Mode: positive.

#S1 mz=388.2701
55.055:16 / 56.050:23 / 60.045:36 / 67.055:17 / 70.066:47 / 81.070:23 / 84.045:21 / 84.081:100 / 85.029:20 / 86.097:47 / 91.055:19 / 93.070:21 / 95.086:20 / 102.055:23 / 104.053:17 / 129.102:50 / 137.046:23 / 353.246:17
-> Ion formula probably C20H38NO6+. This scan alone may not settle the call. Estimated probability 0.83. Observed at 2.5 min.

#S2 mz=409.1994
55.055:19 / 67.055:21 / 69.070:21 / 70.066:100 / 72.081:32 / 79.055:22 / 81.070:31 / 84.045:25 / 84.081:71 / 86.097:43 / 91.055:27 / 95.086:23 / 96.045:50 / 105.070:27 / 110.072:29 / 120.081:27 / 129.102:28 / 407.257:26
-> Fragments with one fitting formula: 120.081 C8H10N+, 96.045 C5H6NO+, 91.055 C7H7+, 86.097 C5H12N+, 84.081 C5H10N+, 81.070 C6H9+, 72.081 C4H10N+, 70.066 C4H8N+. Observed at 2.5 min.

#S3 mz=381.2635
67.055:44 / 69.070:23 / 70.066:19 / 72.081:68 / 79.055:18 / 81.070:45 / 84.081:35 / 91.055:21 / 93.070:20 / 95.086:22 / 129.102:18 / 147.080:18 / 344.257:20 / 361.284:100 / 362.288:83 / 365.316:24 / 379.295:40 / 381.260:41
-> Fragments with one fitting formula: 95.086 C7H11+, 93.070 C7H9+, 91.055 C7H7+, 84.081 C5H10N+, 81.070 C6H9+, 72.081 C4H10N+, 69.070 C5H9+, 67.055 C5H7+. Observed at 2.6 min.

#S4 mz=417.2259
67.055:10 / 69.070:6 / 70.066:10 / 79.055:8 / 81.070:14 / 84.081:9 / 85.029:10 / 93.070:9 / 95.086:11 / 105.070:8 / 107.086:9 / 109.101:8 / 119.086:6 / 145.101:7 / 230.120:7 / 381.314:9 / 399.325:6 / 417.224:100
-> Fragments with one fitting formula: 107.086 C8H11+, 95.086 C7H11+, 93.070 C7H9+, 85.029 C4H5O2+, 84.081 C5H10N+, 81.070 C6H9+, 70.066 C4H8N+, 67.055 C5H7+. Observed at 2.6 min.

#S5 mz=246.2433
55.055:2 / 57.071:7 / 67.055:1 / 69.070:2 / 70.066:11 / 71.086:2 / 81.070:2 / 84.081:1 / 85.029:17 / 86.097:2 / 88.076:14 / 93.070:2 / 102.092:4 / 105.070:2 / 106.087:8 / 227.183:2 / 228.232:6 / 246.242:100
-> Composition C14H32NO2+; not identified further. Estimated probability 1.00. Observed at 2.6 min.

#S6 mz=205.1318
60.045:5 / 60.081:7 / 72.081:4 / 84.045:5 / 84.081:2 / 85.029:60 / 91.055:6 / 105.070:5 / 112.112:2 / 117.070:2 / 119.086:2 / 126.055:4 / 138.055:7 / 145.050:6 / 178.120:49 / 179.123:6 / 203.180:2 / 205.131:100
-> Losses from the precursor: HCN to 178.120. Composition C10H18N2NaO+; not identified further. This scan alone may not settle the call. Observed at 2.5 min.

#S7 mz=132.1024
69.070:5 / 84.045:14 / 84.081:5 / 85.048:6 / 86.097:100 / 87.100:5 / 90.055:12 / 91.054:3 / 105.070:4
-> Losses from the precursor: C3H6 to 90.055, CH2O2 to 86.097. Tentatively Leucine, CC(C)CC(N)C(=O)O or a related isomer (C6H13NO2, [M+H]+). Estimated probability 0.64. Observed at 2.5 min.
Ranked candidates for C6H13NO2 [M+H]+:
- 64% Leucine, CC(C)CC(N)C(=O)O
- 5% Isoleucine, CCC(C)C(N)C(=O)O
- 31% none of these

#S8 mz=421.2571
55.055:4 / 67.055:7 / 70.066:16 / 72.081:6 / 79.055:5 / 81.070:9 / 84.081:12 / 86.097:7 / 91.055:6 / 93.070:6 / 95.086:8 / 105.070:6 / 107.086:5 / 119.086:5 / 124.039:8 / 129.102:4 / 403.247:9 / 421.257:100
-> Losses from the precursor: H2O to 403.247. Fragments with one fitting formula: 95.086 C7H11+, 93.070 C7H9+, 91.055 C7H7+, 86.097 C5H12N+, 84.081 C5H10N+, 81.070 C6H9+, 70.066 C4H8N+, 67.055 C5H7+. Formula candidates: C19H37N2O8+, score 0.22. Observed at 2.6 min.

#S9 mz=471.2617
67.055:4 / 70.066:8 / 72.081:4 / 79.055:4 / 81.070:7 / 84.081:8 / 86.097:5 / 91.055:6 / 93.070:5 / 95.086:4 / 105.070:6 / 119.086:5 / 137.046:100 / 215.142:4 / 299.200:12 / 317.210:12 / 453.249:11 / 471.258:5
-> Fragments with one fitting formula: 105.070 C8H9+, 93.070 C7H9+, 91.055 C7H7+, 84.081 C5H10N+, 81.070 C6H9+, 70.066 C4H8N+. Formula candidates: C25H35N4O5+, score 0.17; C28H36N2NaO3+, score 0.10. Observed at 2.6 min.

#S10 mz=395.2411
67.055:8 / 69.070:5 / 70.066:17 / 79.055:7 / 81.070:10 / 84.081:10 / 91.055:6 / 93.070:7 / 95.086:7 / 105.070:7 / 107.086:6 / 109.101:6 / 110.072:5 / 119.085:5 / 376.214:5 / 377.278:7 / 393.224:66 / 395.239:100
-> Fragments with one fitting formula: 105.070 C8H9+, 95.086 C7H11+, 93.070 C7H9+, 84.081 C5H10N+, 81.070 C6H9+, 79.055 C6H7+, 70.066 C4H8N+, 67.055 C5H7+. Observed at 2.6 min.

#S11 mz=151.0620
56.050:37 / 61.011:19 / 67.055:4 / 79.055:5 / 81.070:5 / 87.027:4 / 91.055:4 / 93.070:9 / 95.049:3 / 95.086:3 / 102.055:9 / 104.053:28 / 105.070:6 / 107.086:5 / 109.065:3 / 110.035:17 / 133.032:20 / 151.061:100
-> Composition C6H7N4O+; not identified further. Observed at 2.6 min.

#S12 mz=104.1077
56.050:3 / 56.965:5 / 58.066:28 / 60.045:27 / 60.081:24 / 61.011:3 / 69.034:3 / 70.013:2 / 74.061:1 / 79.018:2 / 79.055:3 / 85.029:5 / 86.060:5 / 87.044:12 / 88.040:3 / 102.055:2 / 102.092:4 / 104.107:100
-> Losses from the precursor: C2H6O to 58.066. Ion formula probably C5H14NO+. Estimated probability 0.83. Observed at 2.6 min.

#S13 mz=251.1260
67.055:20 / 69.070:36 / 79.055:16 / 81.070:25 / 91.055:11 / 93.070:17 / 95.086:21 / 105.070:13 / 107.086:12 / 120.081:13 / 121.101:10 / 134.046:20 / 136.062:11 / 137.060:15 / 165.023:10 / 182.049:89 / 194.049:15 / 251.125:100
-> Fragments with one fitting formula: 120.081 C8H10N+, 107.086 C8H11+, 95.086 C7H11+, 93.070 C7H9+, 81.070 C6H9+, 79.055 C6H7+, 69.070 C5H9+, 67.055 C5H7+. Observed at 2.6 min.

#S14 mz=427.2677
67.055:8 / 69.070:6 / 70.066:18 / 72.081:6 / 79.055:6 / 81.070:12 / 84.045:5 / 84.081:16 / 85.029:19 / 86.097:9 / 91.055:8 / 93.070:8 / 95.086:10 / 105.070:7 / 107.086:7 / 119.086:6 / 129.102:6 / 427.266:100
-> Fragments with one fitting formula: 95.086 C7H11+, 93.070 C7H9+, 86.097 C5H12N+, 85.029 C4H5O2+, 84.081 C5H10N+, 81.070 C6H9+, 70.066 C4H8N+, 67.055 C5H7+. Observed at 2.6 min.

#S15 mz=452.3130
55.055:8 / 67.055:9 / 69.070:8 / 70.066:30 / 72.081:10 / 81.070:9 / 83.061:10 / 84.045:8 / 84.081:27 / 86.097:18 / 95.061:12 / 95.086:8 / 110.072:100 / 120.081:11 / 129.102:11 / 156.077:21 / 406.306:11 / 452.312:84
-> Likely formula C24H41N3O5 ([M+H]+, ion C24H42N3O5+). This scan alone may not settle the call. Estimated probability 0.83. Observed at 2.5 min.
Ranked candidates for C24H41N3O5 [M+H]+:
- 7% O=C(O)CCCCCCCCCCCCCCCCC(=O)NC(Cc1cnc[nH]1)C(=O)O (in silico)
- 4% O=C(CCCCCCCC1OC1CCCCCCCCO)NC(Cc1cnc[nH]1)C(=O)O (in silico)
- 89% none of these

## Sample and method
Sample origin: Mus musculus
Instrument: Q Exactive Plus
Preparation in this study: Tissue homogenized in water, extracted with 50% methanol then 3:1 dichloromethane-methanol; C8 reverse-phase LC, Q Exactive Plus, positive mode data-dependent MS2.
This injection: treatment: carnitine; health: acute Chagas disease (T. cruzi infected); intestine segment position: B; time: 10 days of treatment; material: large intestine tissue
Dataset: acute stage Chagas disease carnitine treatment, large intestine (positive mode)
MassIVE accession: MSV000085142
